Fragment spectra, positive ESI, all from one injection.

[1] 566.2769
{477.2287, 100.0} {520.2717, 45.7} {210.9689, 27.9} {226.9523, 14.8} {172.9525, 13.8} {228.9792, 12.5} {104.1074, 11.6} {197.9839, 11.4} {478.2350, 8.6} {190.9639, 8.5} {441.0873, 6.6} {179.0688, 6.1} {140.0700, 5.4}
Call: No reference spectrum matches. No formula scored well. Neutral losses: CH2O2 to 520.2717. By mass alone: 104.1074 C5H14NO+. tR 6.9 min.

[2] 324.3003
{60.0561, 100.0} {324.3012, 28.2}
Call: Tentative composition C19H38N3O+. tR 6.9 min.
Possible structures for C19H37N3O [M+H]+ (probability): N-(diaminomethylidene)octadec-9-enamide, CCCCCCCCC=CCCCCCCCC(=O)N=C(N)N: 0.11; none of these: 0.89

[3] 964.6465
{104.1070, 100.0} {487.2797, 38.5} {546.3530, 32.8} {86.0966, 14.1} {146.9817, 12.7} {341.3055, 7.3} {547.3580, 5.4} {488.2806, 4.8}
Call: Tentative composition C46H97N2O14P2+. The selected precursor is its M+1 isotope peak. tR 6.9 min.

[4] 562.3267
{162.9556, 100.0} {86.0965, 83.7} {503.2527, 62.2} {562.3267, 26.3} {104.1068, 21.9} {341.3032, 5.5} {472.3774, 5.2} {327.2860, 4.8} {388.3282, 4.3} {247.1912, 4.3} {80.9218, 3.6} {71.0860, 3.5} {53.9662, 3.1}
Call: Probably LPC 18:0, C26H54NO7P, as [M+K]+. tR 6.8 min.
Fragment ions: 86.0965 = C5H12N+; 104.1068 = C5H14NO+; 162.9556 = C2H5KO4P+; 247.1912 = C13H27O4+; 503.2527 = C23H45KO7P+ loss of C3H9N; 562.3267 = C26H54KNO7P+ (precursor)

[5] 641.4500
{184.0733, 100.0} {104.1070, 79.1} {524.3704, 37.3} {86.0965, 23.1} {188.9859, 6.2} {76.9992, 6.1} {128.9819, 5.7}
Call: A weak lead: PC 23:0;O, C31H62NO9P, [M+NH4]+. tR 7.0 min.
Fragment ions: 86.0965 = C5H12N+; 104.1070 = C5H14NO+; 128.9819 = C4HO5+; 184.0733 = C5H15NO4P+; 524.3704 = C26H55NO7P+ loss of C5H11NO2

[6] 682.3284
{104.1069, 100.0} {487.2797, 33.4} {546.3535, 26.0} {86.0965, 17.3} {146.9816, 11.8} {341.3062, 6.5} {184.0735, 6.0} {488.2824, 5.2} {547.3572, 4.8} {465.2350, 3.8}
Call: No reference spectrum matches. No formula scored well. By mass alone: 104.1069 C5H14NO+, 86.0965 C5H12N+. tR 6.9 min.

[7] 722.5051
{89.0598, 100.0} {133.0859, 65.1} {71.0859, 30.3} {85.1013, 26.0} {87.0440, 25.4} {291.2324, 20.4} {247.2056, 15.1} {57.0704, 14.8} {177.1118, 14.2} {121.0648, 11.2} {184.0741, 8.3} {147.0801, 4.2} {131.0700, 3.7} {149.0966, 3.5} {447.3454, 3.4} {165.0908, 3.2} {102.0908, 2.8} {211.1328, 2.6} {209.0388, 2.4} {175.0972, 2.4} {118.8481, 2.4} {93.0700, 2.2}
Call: [M+NH4]+ of C37H68O12; a weak lead is CCCCCCCCCc1ccc(OCCOCCOCCOCCOCCOCCOCCOCCOCCOCCOCCO)cc1 or something close to it. tR 6.8 min.
Possible structures for C37H68O12 [M+NH4]+ (probability): CCCCCCCCCc1ccc(OCCOCCOCCOCCOCCOCCOCCOCCOCCOCCOCCO)cc1: 0.37; CCCCCCC(C)(C)c1ccc(OCCOCCOCCOCCOCCOCCOCCOCCOCCOCCOCCO)cc1: 0.11; CCC(C)CCC(CC)c1ccc(OCCOCCOCCOCCOCCOCCOCCOCCOCCOCCOCCO)cc1: 0.06; none of these: 0.46
Fragment ions: 57.0704 = C4H9+; 71.0859 = C5H11+; 85.1013 = C6H13+; 87.0440 = C4H7O2+; 89.0598 = C4H9O2+; 121.0648 = C8H9O+; 133.0859 = C6H13O3+; 147.0801 = C10H11O+; 177.1118 = C8H17O4+; 247.2056 = C17H27O+; 291.2324 = C19H31O2+

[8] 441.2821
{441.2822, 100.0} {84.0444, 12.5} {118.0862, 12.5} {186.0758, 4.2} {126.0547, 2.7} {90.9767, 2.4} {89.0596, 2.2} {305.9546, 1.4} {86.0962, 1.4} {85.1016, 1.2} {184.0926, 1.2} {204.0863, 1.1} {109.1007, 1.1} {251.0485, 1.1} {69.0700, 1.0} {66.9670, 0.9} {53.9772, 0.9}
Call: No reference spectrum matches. No formula scored well. By mass alone: 126.0547 C6H8NO2+, 118.0862 C5H12NO2+, 109.1007 C8H13+, 89.0596 C4H9O2+, 86.0962 C5H12N+, 85.1016 C6H13+, 84.0444 C4H6NO+, 69.0700 C5H9+. tR 6.9 min.

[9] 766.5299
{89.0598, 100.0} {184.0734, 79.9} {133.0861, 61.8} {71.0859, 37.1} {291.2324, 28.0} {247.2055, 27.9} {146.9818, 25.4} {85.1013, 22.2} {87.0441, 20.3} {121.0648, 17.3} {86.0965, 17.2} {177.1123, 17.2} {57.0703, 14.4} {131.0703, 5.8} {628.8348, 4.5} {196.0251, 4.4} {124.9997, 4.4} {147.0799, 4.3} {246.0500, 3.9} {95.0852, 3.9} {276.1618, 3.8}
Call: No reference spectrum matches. No formula scored well. By mass alone: 133.0861 C6H13O3+, 131.0703 C6H11O3+, 121.0648 C8H9O+, 89.0598 C4H9O2+, 87.0441 C4H7O2+, 86.0965 C5H12N+, 85.1013 C6H13+, 71.0859 C5H11+, 57.0703 C4H9+. tR 6.8 min.

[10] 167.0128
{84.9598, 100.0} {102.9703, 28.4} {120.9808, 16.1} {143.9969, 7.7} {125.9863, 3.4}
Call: Reads as inorganic or metal-containing ion. tR 6.8 min.

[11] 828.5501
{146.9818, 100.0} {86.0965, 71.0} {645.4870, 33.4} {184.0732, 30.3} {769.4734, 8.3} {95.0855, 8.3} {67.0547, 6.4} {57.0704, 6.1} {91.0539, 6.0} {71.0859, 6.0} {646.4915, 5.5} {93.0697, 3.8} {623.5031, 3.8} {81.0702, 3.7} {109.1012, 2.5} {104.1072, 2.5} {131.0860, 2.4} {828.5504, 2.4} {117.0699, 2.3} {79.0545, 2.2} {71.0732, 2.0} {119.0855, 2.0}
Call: C46H80NNaO8P+; most likely C46H80NO8P as [M+Na]+. No structure assigned. Likely class: Glycerophospholipids. tR 7.0 min.
Fragment ions: 57.0704 = C4H9+; 67.0547 = C5H7+; 71.0859 = C5H11+; 86.0965 = C5H12N+; 91.0539 = C7H7+; 95.0855 = C7H11+; 146.9818 = C2H5NaO4P+; 828.5504 = C46H80NNaO8P+ (precursor)

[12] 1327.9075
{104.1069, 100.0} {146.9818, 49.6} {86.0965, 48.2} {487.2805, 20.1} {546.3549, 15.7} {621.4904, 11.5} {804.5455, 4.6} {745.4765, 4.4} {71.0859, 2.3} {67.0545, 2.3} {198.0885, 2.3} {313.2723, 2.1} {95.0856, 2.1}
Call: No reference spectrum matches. No formula scored well. By mass alone: 104.1069 C5H14NO+, 86.0965 C5H12N+. tR 6.9 min.

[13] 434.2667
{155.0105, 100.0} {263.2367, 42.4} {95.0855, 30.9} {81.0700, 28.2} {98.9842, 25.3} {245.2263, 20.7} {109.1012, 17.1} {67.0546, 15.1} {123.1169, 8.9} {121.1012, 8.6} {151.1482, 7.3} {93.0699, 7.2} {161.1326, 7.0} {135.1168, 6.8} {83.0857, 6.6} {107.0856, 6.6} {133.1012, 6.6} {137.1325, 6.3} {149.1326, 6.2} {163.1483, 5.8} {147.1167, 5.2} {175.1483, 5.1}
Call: Tentative composition C21H41NO6P+. tR 6.8 min.
Possible structures for C21H37O6P [M+NH4]+ (probability): CPA(18:2(9Z,12Z)/0:0), CCCCCC=CCC=CCCCCCCCC(=O)OCC1COP(=O)(O)O1: 0.44; none of these: 0.56
Fragment ions: 67.0546 = C5H7+; 81.0700 = C6H9+; 83.0857 = C6H11+; 93.0699 = C7H9+; 95.0855 = C7H11+; 98.9842 = H4O4P+; 107.0856 = C8H11+; 109.1012 = C8H13+; 121.1012 = C9H13+; 123.1169 = C9H15+; 133.1012 = C10H13+; 135.1168 = C10H15+; 137.1325 = C10H17+; 147.1167 = C11H15+; 149.1326 = C11H17+; 151.1482 = C11H19+; 155.0105 = C3H8O5P+; 161.1326 = C12H17+; 163.1483 = C12H19+; 175.1483 = C13H19+; 245.2263 = C18H29+ loss of C3H12NO6P; 263.2367 = C18H31O+ loss of C3H10NO5P

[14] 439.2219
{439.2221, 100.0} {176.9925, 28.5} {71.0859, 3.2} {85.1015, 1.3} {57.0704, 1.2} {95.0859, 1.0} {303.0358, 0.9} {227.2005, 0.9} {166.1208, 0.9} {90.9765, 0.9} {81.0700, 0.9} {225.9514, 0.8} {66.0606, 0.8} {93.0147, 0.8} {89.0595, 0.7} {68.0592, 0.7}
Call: [M+Na]+ of C21H37O6P; a weak lead is CPA(18:2(9Z,12Z)/0:0), CCCCCC=CCC=CCCCCCCCC(=O)OCC1COP(=O)(O)O1 or something close to it. tR 6.8 min.
Possible structures for C21H37O6P [M+Na]+ (probability): CPA(18:2(9Z,12Z)/0:0), CCCCCC=CCC=CCCCCCCCC(=O)OCC1COP(=O)(O)O1: 0.56; none of these: 0.44
Fragment ions: 57.0704 = C4H9+; 71.0859 = C5H11+; 85.1015 = C6H13+; 176.9925 = C3H7NaO5P+; 439.2221 = C21H37NaO6P+ (precursor)

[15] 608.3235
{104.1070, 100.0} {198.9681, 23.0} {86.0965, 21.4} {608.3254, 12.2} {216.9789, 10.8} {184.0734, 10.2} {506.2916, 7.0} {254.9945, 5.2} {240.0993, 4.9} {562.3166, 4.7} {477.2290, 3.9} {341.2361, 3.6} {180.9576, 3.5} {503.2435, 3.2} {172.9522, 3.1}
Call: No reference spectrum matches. No formula scored well. By mass alone: 104.1070 C5H14NO+, 86.0965 C5H12N+. tR 6.8 min.

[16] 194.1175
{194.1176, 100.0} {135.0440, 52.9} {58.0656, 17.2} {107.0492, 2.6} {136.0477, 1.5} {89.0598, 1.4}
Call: Tentatively (4-carboxyphenyl)methyl-trimethylazanium, C[N+](C)(C)Cc1ccc(C(=O)O)cc1 (C11H16NO2, [M]+). tR 6.8 min.
Possible structures for C11H16NO2 [M]+ (probability): (4-carboxyphenyl)methyl-trimethylazanium, C[N+](C)(C)Cc1ccc(C(=O)O)cc1: 0.58; (3-carboxyphenyl)methyl-trimethylazanium, C[N+](C)(C)Cc1cccc(C(=O)O)c1: 0.06; none of these: 0.36
Fragment ions: 58.0656 = C3H8N+ loss of C8H8O2; 107.0492 = C7H7O+ loss of C4H9NO; 135.0440 = C8H7O2+ loss of C3H9N; 194.1176 = C11H16NO2+ (precursor)

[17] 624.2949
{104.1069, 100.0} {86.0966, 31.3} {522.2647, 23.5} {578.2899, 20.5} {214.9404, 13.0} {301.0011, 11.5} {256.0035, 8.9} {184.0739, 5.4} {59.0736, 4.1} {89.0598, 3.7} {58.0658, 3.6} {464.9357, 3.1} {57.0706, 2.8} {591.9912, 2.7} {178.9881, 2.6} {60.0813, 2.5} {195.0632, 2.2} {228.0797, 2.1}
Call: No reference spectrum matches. No formula scored well. Neutral losses: CH2O2 to 578.2899. By mass alone: 104.1069 C5H14NO+, 86.0966 C5H12N+. tR 6.9 min.

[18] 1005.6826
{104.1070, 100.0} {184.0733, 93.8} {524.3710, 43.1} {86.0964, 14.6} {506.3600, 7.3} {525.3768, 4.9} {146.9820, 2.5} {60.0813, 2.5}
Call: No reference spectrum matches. No formula scored well. By mass alone: 104.1070 C5H14NO+, 86.0964 C5H12N+. tR 6.9 min.

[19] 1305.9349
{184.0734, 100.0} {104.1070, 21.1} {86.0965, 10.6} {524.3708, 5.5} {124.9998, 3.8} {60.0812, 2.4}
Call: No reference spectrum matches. No formula scored well. By mass alone: 104.1070 C5H14NO+, 86.0965 C5H12N+. tR 6.9 min.

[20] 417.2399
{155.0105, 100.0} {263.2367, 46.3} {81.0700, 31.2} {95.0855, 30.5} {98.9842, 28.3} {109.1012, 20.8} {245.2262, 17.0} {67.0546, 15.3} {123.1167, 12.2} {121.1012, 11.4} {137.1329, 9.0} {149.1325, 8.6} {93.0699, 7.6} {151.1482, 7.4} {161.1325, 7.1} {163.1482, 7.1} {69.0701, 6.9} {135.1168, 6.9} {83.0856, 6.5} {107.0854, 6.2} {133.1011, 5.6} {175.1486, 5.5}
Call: Tentative composition C21H38O6P+. tR 6.8 min.
Possible structures for C21H37O6P [M+H]+ (probability): CPA(18:2(9Z,12Z)/0:0), CCCCCC=CCC=CCCCCCCCC(=O)OCC1COP(=O)(O)O1: 0.43; none of these: 0.57
Fragment ions: 67.0546 = C5H7+; 69.0701 = C5H9+; 81.0700 = C6H9+; 83.0856 = C6H11+; 93.0699 = C7H9+; 95.0855 = C7H11+; 98.9842 = H4O4P+; 107.0854 = C8H11+; 109.1012 = C8H13+; 121.1012 = C9H13+; 123.1167 = C9H15+; 133.1011 = C10H13+; 135.1168 = C10H15+; 137.1329 = C10H17+; 149.1325 = C11H17+; 151.1482 = C11H19+; 155.0105 = C3H8O5P+; 161.1325 = C12H17+; 163.1482 = C12H19+; 175.1486 = C13H19+; 245.2262 = C18H29+ loss of C3H9O6P; 263.2367 = C18H31O+ loss of C3H7O5P

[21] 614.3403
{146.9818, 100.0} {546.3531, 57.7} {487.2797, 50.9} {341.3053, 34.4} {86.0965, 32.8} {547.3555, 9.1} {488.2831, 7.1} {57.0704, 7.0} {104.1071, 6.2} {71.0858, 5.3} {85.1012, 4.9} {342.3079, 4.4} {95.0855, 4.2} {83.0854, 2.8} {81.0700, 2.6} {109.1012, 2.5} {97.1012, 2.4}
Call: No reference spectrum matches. No formula scored well. By mass alone: 104.1071 C5H14NO+, 86.0965 C5H12N+, 71.0858 C5H11+, 57.0704 C4H9+. tR 6.8 min.

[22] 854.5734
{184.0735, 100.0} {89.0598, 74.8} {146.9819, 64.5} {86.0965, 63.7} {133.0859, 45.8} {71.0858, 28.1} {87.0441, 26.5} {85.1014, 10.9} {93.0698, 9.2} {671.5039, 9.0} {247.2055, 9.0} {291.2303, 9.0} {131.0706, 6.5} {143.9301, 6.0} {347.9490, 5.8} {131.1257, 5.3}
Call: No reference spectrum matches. No formula scored well. By mass alone: 133.0859 C6H13O3+, 131.0706 C6H11O3+, 93.0698 C7H9+, 89.0598 C4H9O2+, 87.0441 C4H7O2+, 86.0965 C5H12N+, 85.1014 C6H13+, 71.0858 C5H11+. tR 6.8 min.
